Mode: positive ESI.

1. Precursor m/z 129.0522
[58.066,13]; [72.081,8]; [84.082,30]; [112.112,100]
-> No confident formula. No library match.

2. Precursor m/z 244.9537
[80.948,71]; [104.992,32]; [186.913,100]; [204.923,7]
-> Likely inorganic or metal-containing ion. Confidence 0.80.

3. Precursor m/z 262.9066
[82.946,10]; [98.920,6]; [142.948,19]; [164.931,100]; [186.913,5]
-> Likely inorganic or metal-containing ion. Confidence 0.80.

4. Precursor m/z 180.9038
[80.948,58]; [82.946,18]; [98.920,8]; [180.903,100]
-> Likely inorganic or metal-containing ion. Confidence 0.80.

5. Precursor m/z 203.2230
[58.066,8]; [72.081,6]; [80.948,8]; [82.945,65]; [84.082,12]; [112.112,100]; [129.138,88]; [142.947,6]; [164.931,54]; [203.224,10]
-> Tentative composition C10H27N4+. This spectrum alone may not be enough to confirm it. Much of the strong signal is not assigned to this ion.

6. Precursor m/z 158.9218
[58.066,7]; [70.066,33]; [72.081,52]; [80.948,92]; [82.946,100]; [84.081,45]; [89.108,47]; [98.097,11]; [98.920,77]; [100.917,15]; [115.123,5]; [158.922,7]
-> No confident formula. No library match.

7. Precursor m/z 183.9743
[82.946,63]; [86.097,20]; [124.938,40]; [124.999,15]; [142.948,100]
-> Likely inorganic or metal-containing ion. Confidence 0.80.

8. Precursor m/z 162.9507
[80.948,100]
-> Likely inorganic or metal-containing ion. Confidence 0.80.

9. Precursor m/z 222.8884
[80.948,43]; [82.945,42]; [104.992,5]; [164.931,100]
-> Likely inorganic or metal-containing ion. Confidence 0.80.

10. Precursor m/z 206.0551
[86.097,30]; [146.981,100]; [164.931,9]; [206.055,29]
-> Neutral losses: C3H9N to 146.981. No confident formula. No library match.

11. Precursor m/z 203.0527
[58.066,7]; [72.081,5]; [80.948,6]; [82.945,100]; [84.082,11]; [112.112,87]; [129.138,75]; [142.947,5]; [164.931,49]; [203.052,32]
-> Likely inorganic or metal-containing ion. A better scan would help confirm this. Confidence 0.78.

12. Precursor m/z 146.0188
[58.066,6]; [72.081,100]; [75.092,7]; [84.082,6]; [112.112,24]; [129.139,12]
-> No confident formula. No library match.

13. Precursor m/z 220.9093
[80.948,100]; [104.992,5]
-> Likely salt cluster ion: C2H3O2Cl2Na4+. Confidence 0.97.

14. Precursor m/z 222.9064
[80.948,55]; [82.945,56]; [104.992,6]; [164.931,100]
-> Likely inorganic or metal-containing ion. Confidence 0.80.

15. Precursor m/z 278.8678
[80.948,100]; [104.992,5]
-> Likely inorganic or metal-containing ion. Confidence 0.80.

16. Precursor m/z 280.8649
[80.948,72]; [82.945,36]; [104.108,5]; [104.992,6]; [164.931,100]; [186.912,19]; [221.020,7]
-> Likely inorganic or metal-containing ion. Confidence 0.80.

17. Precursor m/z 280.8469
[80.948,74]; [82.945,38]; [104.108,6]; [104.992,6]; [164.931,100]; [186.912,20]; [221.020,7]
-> Likely inorganic or metal-containing ion. Confidence 0.80.

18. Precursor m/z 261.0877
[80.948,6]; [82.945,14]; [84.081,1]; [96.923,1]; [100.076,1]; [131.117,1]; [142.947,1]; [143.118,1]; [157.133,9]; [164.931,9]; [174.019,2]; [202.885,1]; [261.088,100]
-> Tentative composition C8H18N2NaO4S+. This spectrum alone may not be enough to confirm it.

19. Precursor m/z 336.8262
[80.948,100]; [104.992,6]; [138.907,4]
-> Likely inorganic or metal-containing ion. Confidence 0.80.

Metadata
Study organism: Rattus norvegicus
Mass spectrometer: Thermo Q Exactive HF-X Orbitrap
Method: positive ion mode, reversed phase HSS T3
Run details: chromatography: Reversed phase; ACQUITY UPLC HSS T3 (100 x 2.1mm,1.8um); material: Rat H9C2 cell line
Study: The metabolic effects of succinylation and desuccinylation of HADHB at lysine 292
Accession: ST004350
